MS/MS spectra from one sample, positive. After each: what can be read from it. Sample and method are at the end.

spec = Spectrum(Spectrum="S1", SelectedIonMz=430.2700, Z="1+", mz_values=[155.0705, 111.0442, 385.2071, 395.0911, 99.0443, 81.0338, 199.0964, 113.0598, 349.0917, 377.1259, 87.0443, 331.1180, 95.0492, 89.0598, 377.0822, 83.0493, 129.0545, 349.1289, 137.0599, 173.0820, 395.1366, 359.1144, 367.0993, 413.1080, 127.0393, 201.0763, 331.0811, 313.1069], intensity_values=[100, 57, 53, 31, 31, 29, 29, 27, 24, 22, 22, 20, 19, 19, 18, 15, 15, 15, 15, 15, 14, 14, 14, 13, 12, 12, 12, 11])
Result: By mass alone: 173.0820 C9H9N4+, 155.0705 C8H11O3+, 137.0599 C8H9O2+, 129.0545 C6H9O3+, 127.0393 C6H7O3+, 113.0598 C6H9O2+, 111.0442 C6H7O2+, 99.0443 C5H7O2+, 95.0492 C6H7O+, 89.0598 C4H9O2+, 87.0443 C4H7O2+, 83.0493 C5H7O+, 81.0338 C5H5O+. Commonly read as 89.0598 (polyethylene glycol unit), though other structures fit. No confident formula. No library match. Observed at 2.5 min.

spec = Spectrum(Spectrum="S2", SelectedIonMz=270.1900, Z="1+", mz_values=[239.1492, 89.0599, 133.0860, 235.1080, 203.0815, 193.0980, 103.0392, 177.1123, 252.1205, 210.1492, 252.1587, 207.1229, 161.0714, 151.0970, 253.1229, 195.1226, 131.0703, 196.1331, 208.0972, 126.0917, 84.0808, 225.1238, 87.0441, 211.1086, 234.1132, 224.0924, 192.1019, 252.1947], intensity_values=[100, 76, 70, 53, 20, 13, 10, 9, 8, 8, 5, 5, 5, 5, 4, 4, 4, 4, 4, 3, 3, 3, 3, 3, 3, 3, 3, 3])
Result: No confident formula. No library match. Observed at 2.4 min.

spec = Spectrum(Spectrum="S3", SelectedIonMz=234.1491, Z="1+", mz_values=[234.1490, 202.1075, 128.0707, 110.0602, 152.0709, 114.0551, 101.0598, 111.0443, 216.1390, 160.0969, 116.0708, 143.0703, 86.0602, 170.0815, 83.0494, 188.1437, 216.1017, 142.0864, 188.1068, 125.0596, 206.0446, 84.0445, 99.0439, 146.0963, 174.1281, 184.0968, 160.1120, 98.0600], intensity_values=[100, 6, 6, 6, 4, 3, 2, 2, 2, 2, 2, 2, 2, 2, 1, 1, 1, 1, 1, 1, 1, 1, 1, 1, 1, 1, 1, 1], ion=["C14H20NO2+ precursor", "", "C6H10NO2+", "C6H8NO+", "C8H10NO2+ loss of C6H10", "C5H8NO2+", "C5H9O2+", "C6H7O2+", "C14H18NO+ loss of H2O", "", "C5H10NO2+", "", "C4H8NO+", "", "C5H7O+", "C13H18N+ loss of CH2O2", "", "C7H12NO2+ loss of C7H8", "C12H14NO+ loss of C2H6O", "C7H9O2+", "", "C4H6NO+", "C5H7O2+", "C10H12N+ loss of C4H8O2", "C12H16N+ loss of C2H4O2", "", "C11H14N+ loss of C3H6O2", "C5H8NO+"])
Result: The ion is C14H20NO2+. Observed at 2.6 min.

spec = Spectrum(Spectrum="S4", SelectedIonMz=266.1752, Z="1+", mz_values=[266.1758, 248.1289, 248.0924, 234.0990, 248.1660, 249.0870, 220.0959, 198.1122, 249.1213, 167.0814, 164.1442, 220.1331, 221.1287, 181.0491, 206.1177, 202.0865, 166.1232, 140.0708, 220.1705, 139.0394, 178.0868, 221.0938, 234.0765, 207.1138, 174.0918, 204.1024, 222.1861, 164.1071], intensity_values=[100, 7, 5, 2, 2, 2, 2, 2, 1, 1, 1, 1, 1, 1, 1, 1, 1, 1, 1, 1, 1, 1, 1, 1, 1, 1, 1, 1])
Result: Tentative composition C15H24NO3+. Observed at 2.5 min.

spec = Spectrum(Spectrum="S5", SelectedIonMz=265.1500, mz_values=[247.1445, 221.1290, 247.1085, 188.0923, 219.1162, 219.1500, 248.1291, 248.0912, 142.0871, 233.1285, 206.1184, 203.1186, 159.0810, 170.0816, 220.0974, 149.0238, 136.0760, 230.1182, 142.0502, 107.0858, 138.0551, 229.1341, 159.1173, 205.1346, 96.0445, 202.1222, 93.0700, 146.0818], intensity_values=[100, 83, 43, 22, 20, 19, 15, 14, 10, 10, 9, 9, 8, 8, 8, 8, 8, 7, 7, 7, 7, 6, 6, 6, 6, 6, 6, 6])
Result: By mass alone: 146.0818 C6H12NO3+. No confident formula. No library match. Observed at 2.6 min.

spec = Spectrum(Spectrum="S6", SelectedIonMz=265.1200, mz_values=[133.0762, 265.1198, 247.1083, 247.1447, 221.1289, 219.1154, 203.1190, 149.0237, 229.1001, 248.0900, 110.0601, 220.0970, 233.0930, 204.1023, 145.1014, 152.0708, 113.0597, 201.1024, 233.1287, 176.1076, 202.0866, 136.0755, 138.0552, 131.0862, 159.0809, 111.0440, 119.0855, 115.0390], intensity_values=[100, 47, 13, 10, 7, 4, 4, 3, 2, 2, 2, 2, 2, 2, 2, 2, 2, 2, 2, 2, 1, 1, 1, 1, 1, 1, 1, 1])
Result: Precursor loses H2O to 247.1083. By mass alone: 133.0762 C8H9N2+. Formula candidates: C14H13N6+ 0.11. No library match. Observed at 2.4 min.

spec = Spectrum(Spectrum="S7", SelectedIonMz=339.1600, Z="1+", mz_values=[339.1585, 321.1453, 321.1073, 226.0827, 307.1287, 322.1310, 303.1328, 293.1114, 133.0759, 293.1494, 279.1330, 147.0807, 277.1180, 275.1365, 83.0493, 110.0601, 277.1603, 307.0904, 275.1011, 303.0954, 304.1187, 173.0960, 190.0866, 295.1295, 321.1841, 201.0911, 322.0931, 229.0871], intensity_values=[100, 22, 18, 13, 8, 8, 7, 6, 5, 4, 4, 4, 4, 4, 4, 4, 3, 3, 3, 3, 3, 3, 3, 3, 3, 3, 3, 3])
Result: By mass alone: 133.0759 C8H9N2+, 110.0601 C6H8NO+, 83.0493 C5H7O+. No confident formula. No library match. Observed at 2.5 min.

spec = Spectrum(Spectrum="S8", SelectedIonMz=236.1131, Z="1+", mz_values=[159.0654, 218.1174, 190.1228, 218.0822, 218.1530, 176.1071, 117.0547, 204.1009, 130.0863, 107.0493, 102.0546, 194.1165, 192.1002, 190.0852, 176.0695, 84.0806, 190.1582, 208.1325, 162.0902, 200.1063, 99.0437, 86.0962, 178.0854, 135.0795, 204.1214, 208.0966], intensity_values=[100, 18, 17, 16, 7, 5, 5, 4, 4, 4, 4, 3, 3, 3, 3, 3, 3, 3, 3, 3, 3, 2, 2, 2, 2, 2], ion=["C7H11O4+ loss of C2H7NO2", "", "", "", "", "", "C5H9O3+", "", "", "C7H7O+", "", "", "", "", "", "", "", "", "", "", "", "", "", "", "", ""])
Result: Likely triacetin, CC(=O)OCC(COC(C)=O)OC(C)=O (C9H14O6, [M+NH4]+). Observed at 2.6 min.
Structure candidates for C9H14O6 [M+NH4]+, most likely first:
- triacetin, CC(=O)OCC(COC(C)=O)OC(C)=O 0.79
- 1,1-diacetyloxypropan-2-yl acetate, CC(=O)OC(C)C(OC(C)=O)OC(C)=O 0.04
- other 0.17

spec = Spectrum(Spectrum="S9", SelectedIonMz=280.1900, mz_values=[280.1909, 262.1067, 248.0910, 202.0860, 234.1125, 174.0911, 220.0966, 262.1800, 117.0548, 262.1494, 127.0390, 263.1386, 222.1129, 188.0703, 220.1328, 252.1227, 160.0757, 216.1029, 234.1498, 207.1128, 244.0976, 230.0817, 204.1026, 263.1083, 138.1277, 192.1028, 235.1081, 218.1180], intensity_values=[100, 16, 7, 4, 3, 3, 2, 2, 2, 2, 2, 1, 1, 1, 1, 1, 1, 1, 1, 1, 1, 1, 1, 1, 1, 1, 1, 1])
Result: Probably not a sample metabolite as such: calcium adduct ion, CaC10H30N3O3+. Observed at 2.6 min.

spec = Spectrum(Spectrum="S10", SelectedIonMz=294.1699, Z="1+", mz_values=[294.1702, 276.1602, 102.0550, 177.0762, 276.1255, 277.1193, 101.0599, 248.1268, 120.0812, 266.1392, 234.1490, 248.1656, 220.1338, 159.0649, 276.0883, 85.0287, 83.0493, 233.1286, 230.1546, 150.0779, 141.0549, 259.1085, 234.1140, 276.1967, 96.0808, 250.1815, 139.0392, 262.1285], intensity_values=[100, 4, 4, 4, 4, 2, 2, 2, 2, 2, 2, 2, 1, 1, 1, 1, 1, 1, 1, 1, 1, 1, 1, 1, 1, 1, 1, 1], ion=["C16H24NO4+ precursor", "C16H22NO3+ loss of H2O", "C4H8NO2+", "", "", "", "C5H9O2+", "", "C8H10N+", "C14H20NO4+ loss of C2H4", "C14H20NO2+ loss of C2H4O2", "C15H22NO2+ loss of CH2O2", "C13H18NO2+ loss of C3H6O2", "C7H11O4+", "", "C4H5O2+", "C5H7O+", "", "C15H20NO+ loss of CH2O2 + H2O", "", "C7H9O3+", "", "", "", "C6H10N+", "", "C7H7O3+", ""])
Result: Tentative composition C16H24NO4+. A better scan would help confirm this. Observed at 2.5 min.

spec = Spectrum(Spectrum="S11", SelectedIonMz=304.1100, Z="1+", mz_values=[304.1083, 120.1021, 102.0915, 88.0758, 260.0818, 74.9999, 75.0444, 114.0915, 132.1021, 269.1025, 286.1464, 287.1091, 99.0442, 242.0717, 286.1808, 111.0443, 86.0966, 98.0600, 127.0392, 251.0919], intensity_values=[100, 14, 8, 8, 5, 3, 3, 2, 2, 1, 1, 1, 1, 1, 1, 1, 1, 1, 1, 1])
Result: Formula candidates: C17H19ClNO2+ 0.53; C16H19NO3P+ 0.13. Top candidate: [M+H]+ of C17H18ClNO2. Assuming C17H19ClNO2+: assigned ions: 132.1021 C6H14NO2+, 120.1021 C5H14NO2+, 114.0915 C6H12NO+, 111.0443 C6H7O2+, 102.0915 C5H12NO+, 99.0442 C5H7O2+, 98.0600 C5H8NO+, 88.0758 C4H10NO+, 86.0966 C5H12N+, 75.0444 C3H7O2+, 74.9999 C3H4Cl+. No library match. Observed at 2.5 min.

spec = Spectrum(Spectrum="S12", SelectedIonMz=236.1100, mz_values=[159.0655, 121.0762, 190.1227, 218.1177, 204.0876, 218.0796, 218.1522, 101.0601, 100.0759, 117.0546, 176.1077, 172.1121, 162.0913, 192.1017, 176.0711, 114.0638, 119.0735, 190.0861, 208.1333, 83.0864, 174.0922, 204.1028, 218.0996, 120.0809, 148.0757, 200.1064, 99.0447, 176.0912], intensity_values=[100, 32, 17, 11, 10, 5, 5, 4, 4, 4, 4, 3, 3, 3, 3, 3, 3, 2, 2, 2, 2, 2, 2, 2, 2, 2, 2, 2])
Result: No confident formula. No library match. Observed at 2.5 min.

spec = Spectrum(Spectrum="S13", SelectedIonMz=248.1646, Z="1+", mz_values=[248.1649, 112.0758, 157.0863, 198.1129, 216.1232, 126.0916, 230.1549, 230.1174, 88.0756, 136.0757, 125.0597, 220.1346, 97.0649, 160.0759, 94.0652, 202.1232, 115.0755, 130.0866, 169.0502, 174.1124, 216.0867, 206.1180, 127.0753, 140.1072, 156.1025, 142.0868, 99.0442, 114.0915], intensity_values=[100, 5, 4, 3, 3, 2, 2, 2, 2, 2, 1, 1, 1, 1, 1, 1, 1, 1, 1, 1, 1, 1, 1, 1, 1, 1, 1, 1], ion=["C15H22NO2+ precursor", "C6H10NO+", "", "", "", "C7H12NO+", "C15H20NO+ loss of H2O", "", "C4H10NO+", "C8H10NO+", "C7H9O2+", "", "C6H9O+", "C10H10NO+ loss of C5H12O", "C6H8N+", "C13H16NO+ loss of C2H6O", "C6H11O2+", "C6H12NO2+", "", "", "", "C12H16NO2+ loss of C3H6", "C7H11O2+", "C8H14NO+", "C8H14NO2+ loss of C7H8", "C7H12NO2+", "C5H7O2+", "C6H12NO+"])
Result: Tentative composition C15H22NO2+. Observed at 2.6 min.
Structure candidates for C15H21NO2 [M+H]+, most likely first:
- Ciclafrine, Oc1cccc(C2CNC3(CCCCCC3)O2)c1 0.07
- Ketobemidone, CCC(=O)C1(c2cccc(O)c2)CCN(C)CC1 0.06
- other 0.87

spec = Spectrum(Spectrum="S14", SelectedIonMz=188.0900, mz_values=[142.0864, 146.0812, 142.0501, 100.0394, 146.0605, 170.0813, 96.0445, 114.0551, 128.0707, 188.0907, 100.0758, 102.0915, 118.0652, 84.0446, 144.0809, 111.0441, 170.0605, 83.0493, 82.0289, 129.0548, 110.0604, 86.0608, 139.0392, 156.0656, 126.0554, 143.0727, 83.0135], intensity_values=[100, 52, 24, 23, 23, 21, 14, 14, 14, 11, 11, 11, 7, 5, 5, 3, 2, 2, 2, 2, 2, 1, 1, 1, 1, 1, 1], ion=["C7H12NO2+ loss of CH2O2", "C6H12NO3+ loss of C2H2O", "C6H8NO3+ loss of C2H6O", "C4H6NO2+ loss of C4H8O2", "", "C8H12NO3+ loss of H2O", "C5H6NO+ loss of C3H8O3", "C5H8NO2+ loss of C3H6O2", "C6H10NO2+ loss of C2H4O2", "C8H14NO4+ precursor", "C5H10NO+ loss of C3H4O3", "C5H12NO+ loss of C3H2O3", "", "C4H6NO+", "", "", "", "", "", "", "", "", "", "", "", "", ""])
Result: C8H14NO4+; most likely C8H13NO4 as [M+H]+. No structure assigned. Observed at 2.6 min.

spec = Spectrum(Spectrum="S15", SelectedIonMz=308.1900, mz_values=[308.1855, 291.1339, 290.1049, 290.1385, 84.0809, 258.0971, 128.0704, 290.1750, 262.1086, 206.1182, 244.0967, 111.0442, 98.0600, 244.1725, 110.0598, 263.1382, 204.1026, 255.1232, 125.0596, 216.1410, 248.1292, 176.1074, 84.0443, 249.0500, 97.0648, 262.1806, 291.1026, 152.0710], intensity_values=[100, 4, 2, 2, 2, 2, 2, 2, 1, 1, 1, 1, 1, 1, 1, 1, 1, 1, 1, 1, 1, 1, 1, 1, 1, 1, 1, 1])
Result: By mass alone: 98.0600 C5H8NO+, 97.0648 C6H9O+, 84.0809 C5H10N+, 84.0443 C4H6NO+. Commonly read as 84.0809 (lysine or pipecolate immonium), 84.0443 (glutamate or glutamine fragment), though other structures fit. No confident formula. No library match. Observed at 2.6 min.

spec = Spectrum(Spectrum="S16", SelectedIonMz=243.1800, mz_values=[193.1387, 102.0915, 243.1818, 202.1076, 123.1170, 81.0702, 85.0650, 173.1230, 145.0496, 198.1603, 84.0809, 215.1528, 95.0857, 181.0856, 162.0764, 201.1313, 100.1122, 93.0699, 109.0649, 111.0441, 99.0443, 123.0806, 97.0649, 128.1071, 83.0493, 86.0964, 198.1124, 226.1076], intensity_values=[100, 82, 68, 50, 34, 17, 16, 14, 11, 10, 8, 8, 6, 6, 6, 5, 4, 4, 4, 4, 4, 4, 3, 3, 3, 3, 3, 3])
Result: By mass alone: 102.0915 C5H12NO+, 84.0809 C5H10N+, 81.0702 C6H9+. No confident formula. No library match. Observed at 2.6 min.

spec = Spectrum(Spectrum="S17", SelectedIonMz=206.0452, Z="1+", mz_values=[178.0501, 206.0452, 188.1071, 132.0445, 157.0499, 121.1013, 146.0603, 127.0390, 160.1119, 86.0604, 189.0743, 188.1427], intensity_values=[100, 98, 12, 5, 3, 2, 2, 1, 1, 1, 1, 1], ion=["C9H8NO3+ loss of CO", "C10H8NO4+ precursor", "", "C8H6NO+ loss of C2H2O3", "", "", "", "", "", "", "", ""])
Result: Tentatively xanthurenic acid, O=C(O)c1cc(O)c2cccc(O)c2n1 (C10H7NO4, [M+H]+). Class: Quinolines and derivatives. Observed at 2.6 min.
Structure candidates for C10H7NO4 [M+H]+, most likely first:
- xanthurenic acid, O=C(O)c1cc(O)c2cccc(O)c2n1 0.58
- 6-hydroxykynurenic acid, O=C(O)c1cc(=O)c2cc(O)ccc2[nH]1 0.05
- other 0.37

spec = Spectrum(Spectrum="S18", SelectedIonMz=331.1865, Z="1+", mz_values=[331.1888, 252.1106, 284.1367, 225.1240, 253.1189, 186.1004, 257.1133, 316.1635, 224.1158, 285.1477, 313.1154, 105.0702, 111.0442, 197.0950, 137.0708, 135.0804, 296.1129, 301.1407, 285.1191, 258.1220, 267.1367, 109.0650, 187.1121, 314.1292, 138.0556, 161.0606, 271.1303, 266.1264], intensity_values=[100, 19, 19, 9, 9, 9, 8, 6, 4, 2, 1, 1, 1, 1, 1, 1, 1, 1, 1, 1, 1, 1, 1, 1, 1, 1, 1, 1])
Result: By mass alone: 137.0708 C7H9N2O+, 135.0804 C9H11O+, 111.0442 C6H7O2+, 105.0702 C8H9+. Formula candidates: C15H27N2O6+ 0.46. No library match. Observed at 2.6 min.

spec = Spectrum(Spectrum="S19", SelectedIonMz=281.1000, mz_values=[136.0620, 162.0413, 263.1386, 120.0657, 281.0972, 245.1294, 124.0760, 263.1037, 176.1073, 264.1241, 235.1083, 102.0551, 235.1435, 221.1291, 219.1496, 246.1129, 223.1162, 175.0750, 194.1177, 147.0805], intensity_values=[100, 71, 12, 11, 10, 7, 4, 3, 2, 2, 1, 1, 1, 1, 1, 1, 1, 1, 1, 1], ion=["C5H6N5+", "C6H4N5O+", "", "C4H10NO3+", "C10H13N6O4+ precursor", "", "C7H10NO+", "", "", "", "", "", "", "", "", "", "", "", "", ""])
Result: Tentatively 3-hydroxy-2-(7H-purin-6-ylcarbamoylamino)butanoic acid, CC(O)C(NC(=O)Nc1ncnc2nc[nH]c12)C(=O)O (C10H12N6O4, [M+H]+). Observed at 2.4 min.
Structure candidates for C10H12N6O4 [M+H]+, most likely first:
- 3-hydroxy-2-(7H-purin-6-ylcarbamoylamino)butanoic acid, CC(O)C(NC(=O)Nc1ncnc2nc[nH]c12)C(=O)O 0.65
- other 0.35

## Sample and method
Source given for the study: environmental samples
Instrument: Q Exactive
Sample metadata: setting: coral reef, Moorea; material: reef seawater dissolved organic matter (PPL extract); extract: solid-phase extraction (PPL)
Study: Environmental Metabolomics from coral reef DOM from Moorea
